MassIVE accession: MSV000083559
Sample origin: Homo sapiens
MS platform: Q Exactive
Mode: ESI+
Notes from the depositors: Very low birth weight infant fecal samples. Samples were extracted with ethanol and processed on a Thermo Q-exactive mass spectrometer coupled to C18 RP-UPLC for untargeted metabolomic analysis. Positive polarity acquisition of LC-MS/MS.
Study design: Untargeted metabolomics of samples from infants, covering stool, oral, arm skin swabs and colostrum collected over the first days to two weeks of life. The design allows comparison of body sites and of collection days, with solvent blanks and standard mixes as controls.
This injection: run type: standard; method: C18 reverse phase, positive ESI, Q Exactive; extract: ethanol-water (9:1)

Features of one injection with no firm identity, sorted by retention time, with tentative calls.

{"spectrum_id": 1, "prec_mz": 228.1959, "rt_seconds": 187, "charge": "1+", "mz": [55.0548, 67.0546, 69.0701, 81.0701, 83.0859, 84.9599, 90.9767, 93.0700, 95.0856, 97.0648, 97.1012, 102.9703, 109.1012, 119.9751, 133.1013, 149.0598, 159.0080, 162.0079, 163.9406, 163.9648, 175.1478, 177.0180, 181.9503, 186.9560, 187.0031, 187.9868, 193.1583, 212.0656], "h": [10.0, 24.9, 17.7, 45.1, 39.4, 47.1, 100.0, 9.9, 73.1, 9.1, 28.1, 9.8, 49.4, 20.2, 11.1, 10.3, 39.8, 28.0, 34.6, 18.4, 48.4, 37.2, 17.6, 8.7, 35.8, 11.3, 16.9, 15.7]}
Ion formula probably C13H26NO2+.

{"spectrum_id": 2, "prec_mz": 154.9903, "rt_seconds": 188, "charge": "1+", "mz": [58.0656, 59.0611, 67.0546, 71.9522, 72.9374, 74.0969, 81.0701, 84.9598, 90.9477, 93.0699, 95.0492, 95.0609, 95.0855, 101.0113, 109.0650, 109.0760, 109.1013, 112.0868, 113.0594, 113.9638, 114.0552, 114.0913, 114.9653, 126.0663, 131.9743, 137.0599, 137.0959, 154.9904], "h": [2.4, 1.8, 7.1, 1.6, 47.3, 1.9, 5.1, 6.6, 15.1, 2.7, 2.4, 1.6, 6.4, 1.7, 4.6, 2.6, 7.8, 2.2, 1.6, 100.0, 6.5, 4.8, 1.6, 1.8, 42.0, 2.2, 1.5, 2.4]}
Likely inorganic or metal-containing ion.

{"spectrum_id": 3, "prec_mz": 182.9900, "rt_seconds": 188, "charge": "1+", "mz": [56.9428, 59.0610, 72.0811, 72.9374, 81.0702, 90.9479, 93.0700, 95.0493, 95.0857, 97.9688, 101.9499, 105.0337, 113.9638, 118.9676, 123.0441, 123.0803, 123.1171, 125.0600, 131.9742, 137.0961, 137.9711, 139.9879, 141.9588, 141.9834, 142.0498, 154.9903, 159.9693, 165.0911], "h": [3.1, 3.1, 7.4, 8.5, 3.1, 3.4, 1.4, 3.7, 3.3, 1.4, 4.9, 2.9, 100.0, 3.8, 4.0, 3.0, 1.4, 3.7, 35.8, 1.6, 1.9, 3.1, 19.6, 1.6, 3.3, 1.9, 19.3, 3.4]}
Likely inorganic or metal-containing ion.

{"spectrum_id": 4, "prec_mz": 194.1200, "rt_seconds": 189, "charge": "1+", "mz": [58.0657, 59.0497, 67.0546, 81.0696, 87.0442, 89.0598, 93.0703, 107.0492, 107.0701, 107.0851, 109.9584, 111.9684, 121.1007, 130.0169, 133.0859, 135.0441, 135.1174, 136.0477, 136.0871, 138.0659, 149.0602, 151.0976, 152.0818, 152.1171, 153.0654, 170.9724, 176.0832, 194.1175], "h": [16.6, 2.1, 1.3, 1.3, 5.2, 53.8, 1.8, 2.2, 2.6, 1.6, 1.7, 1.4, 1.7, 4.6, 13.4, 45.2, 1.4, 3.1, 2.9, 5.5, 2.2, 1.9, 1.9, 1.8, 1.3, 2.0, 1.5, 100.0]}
C11H16NO2+; most likely C11H15NO2 as [M+H]+. No structure assigned.
Annotated peaks: 58.0657 C3H8N+; 87.0442 C4H7O2+; 107.0492 C7H7O+ (C4H9NO lost); 135.0441 C8H7O2+ (C3H9N lost); 149.0602 C9H9O2+ (C2H7N lost); 194.1175 C11H16NO2+ precursor

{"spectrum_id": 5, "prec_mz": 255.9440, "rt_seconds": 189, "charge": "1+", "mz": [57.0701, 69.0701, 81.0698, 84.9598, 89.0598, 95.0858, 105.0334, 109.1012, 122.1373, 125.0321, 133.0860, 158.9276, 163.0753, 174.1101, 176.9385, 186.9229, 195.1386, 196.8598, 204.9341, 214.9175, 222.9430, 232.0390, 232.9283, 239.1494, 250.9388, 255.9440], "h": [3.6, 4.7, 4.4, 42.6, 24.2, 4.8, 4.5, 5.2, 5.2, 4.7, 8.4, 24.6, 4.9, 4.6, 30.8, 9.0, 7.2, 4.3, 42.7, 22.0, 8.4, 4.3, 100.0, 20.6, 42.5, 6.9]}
Likely inorganic or metal-containing ion.

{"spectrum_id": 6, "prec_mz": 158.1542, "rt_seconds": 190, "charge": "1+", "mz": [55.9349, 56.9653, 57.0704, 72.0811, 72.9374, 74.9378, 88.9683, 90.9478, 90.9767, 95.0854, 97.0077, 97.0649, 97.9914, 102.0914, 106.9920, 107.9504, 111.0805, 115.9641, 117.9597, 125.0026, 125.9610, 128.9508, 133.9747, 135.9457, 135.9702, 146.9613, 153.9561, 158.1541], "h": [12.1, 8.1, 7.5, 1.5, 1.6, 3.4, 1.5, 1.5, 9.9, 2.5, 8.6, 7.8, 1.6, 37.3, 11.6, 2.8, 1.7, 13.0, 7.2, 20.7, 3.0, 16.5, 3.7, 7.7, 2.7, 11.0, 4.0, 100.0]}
C9H20NO+; most likely C9H19NO as [M+H]+. No structure assigned.

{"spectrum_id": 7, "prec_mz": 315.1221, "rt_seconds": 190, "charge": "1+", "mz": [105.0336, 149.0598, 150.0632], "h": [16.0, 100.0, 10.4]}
[M+H]+ of C18H18O5, probably Diethylene glycol dibenzoate, O=C(OCCOCCOC(=O)c1ccccc1)c1ccccc1.
Structure candidates for C18H18O5 [M+H]+, most likely first: 0.84 Diethylene glycol dibenzoate, O=C(OCCOCCOC(=O)c1ccccc1)c1ccccc1; 0.16 none of these
Annotated peaks: 105.0336 C7H5O+ benzoyl; 149.0598 C9H9O2+ (piece *CCOC(=O)c1ccccc1)

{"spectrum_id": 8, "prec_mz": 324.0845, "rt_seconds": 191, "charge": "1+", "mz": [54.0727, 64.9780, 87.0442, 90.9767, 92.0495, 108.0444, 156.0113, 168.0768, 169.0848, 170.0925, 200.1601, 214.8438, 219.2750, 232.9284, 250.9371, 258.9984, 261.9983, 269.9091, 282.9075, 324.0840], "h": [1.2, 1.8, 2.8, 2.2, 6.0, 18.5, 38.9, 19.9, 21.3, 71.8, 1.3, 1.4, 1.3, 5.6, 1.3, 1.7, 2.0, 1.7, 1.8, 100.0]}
Ion formula probably C16H15NNaO5+. Another ion of the same compound would help confirm this.

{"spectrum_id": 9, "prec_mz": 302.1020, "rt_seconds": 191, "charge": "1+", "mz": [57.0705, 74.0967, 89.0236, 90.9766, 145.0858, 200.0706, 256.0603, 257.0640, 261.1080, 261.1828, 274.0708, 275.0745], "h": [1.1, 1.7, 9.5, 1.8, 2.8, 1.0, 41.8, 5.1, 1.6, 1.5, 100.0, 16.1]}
Ion formula probably C16H16NO5+.
Structure candidates for C16H15NO5 [M+H]+, most likely first: 0.07 CCOC(=O)c1cn2c(cc1=O)-c1cc(O)c(O)cc1CC2; 0.07 CCOC(=O)c1cn2c3c(cc(OC)cc3c1=O)C(=O)CC2; 0.86 none of these
Annotated peaks: 89.0236 C3H5O3+; 256.0603 C14H10NO4+ (C2H6O lost); 274.0708 C14H12NO5+ (C2H4 lost)

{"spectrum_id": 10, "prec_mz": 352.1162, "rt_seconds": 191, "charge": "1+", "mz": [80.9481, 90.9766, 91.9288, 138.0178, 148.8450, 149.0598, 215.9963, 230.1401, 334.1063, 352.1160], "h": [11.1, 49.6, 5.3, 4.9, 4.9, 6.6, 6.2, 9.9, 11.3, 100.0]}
Ion formula C18H19NNaO5+; adduct and structure open. Another ion of the same compound would help confirm this.

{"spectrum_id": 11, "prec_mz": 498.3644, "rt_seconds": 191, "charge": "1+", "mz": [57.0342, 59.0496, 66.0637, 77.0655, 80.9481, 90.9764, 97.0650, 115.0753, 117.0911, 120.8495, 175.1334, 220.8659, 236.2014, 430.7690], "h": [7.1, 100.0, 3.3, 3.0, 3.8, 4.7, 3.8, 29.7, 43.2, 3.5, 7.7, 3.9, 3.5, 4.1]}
C24H52NO9+; most likely C24H48O9 as [M+NH4]+. No structure assigned. Class: Organooxygen compounds.
Annotated peaks: 57.0342 C3H5O+; 59.0496 C3H7O+; 115.0753 C6H11O2+; 117.0911 C6H13O2+; 175.1334 C9H19O3+

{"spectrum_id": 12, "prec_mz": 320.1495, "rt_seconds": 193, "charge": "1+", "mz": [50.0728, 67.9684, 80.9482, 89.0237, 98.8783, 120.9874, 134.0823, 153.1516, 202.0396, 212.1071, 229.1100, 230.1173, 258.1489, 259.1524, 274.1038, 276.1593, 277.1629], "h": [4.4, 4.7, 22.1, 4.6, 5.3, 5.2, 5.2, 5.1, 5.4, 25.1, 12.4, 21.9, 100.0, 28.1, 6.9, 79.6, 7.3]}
Ion formula probably C17H22NO5+.
Annotated peaks: 89.0237 C3H5O3+; 134.0823 C5H12NO3+; 212.1071 C14H14NO+; 229.1100 C14H15NO2+•; 230.1173 C14H16NO2+ (C3H6O3 lost); 258.1489 C16H20NO2+ (CH2O3 lost); 276.1593 C16H22NO3+ (CO2 lost)

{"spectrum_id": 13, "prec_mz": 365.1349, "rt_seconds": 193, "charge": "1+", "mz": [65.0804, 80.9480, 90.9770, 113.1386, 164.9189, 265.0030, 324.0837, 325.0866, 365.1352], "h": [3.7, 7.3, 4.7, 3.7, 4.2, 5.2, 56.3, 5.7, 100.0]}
Ion formula probably C20H22NaO5+. This scan alone may not settle the call.

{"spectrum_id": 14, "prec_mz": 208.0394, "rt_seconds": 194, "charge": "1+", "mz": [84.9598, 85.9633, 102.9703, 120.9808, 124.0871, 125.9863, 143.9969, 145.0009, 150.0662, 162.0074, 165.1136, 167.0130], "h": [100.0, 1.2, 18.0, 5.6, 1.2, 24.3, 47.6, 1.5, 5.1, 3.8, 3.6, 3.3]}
Probably not a sample metabolite as such: calcium adduct ion, CaC7H10N3O2+.

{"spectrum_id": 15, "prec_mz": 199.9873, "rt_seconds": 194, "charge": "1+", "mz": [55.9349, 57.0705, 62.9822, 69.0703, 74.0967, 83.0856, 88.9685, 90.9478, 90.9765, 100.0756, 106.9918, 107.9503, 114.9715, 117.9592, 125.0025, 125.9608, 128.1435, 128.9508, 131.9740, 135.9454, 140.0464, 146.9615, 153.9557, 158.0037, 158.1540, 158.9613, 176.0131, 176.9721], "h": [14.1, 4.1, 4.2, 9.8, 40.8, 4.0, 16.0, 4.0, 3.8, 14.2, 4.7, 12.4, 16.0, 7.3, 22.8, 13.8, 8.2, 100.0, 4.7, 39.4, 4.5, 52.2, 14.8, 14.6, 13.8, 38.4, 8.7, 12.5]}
Likely inorganic or metal-containing ion.

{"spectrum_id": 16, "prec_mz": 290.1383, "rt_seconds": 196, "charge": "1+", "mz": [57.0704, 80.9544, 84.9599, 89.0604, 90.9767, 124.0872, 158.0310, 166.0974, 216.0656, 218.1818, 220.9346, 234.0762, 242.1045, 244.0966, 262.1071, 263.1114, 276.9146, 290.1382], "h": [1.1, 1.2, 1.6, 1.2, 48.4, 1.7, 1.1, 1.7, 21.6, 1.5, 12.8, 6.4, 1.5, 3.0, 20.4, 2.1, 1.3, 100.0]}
C16H20NO4+; most likely C16H19NO4 as [M+H]+. No structure assigned.

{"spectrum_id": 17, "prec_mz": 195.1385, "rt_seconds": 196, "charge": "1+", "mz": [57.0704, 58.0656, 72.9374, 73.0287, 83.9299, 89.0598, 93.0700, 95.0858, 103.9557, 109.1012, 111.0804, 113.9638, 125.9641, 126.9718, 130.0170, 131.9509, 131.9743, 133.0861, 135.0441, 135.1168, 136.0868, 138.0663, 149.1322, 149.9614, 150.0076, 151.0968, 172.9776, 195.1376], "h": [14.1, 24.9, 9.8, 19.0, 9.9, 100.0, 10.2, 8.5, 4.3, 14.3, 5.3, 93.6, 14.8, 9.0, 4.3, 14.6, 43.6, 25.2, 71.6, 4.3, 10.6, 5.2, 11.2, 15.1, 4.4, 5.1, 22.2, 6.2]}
C12H19O2+; most likely C12H18O2 as [M+H]+. No structure assigned.

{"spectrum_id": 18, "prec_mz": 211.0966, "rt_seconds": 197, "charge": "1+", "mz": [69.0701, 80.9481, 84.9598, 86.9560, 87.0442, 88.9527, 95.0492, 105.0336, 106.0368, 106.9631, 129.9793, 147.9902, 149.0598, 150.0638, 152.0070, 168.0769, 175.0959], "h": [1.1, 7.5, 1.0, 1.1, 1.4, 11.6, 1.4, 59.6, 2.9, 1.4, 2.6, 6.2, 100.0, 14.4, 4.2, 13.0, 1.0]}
[M+H]+ of C11H14O4; best candidate, uncertain: 2-(2-Hydroxyethoxy)ethyl benzoate, O=C(OCCOCCO)c1ccccc1. Class: Benzene and substituted derivatives.
Structure candidates for C11H14O4 [M+H]+, most likely first: 0.57 2-(2-Hydroxyethoxy)ethyl benzoate, O=C(OCCOCCO)c1ccccc1; 0.43 none of these
Annotated peaks: 105.0336 C7H5O+; 149.0598 C9H9O2+ (C2H6O2 lost); 168.0769 C9H12O3+•

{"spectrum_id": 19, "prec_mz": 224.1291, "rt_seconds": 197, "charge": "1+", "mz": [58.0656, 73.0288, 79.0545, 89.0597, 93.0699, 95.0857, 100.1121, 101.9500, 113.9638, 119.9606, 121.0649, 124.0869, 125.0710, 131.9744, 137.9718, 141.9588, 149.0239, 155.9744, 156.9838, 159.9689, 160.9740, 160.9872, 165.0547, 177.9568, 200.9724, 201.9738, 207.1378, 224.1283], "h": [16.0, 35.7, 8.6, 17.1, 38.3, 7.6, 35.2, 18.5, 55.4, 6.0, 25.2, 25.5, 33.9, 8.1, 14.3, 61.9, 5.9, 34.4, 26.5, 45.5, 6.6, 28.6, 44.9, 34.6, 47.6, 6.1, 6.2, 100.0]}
Ion formula probably C12H18NO3+. This scan alone may not settle the call. Some main peaks are unassigned, so the spectrum may be mixed.
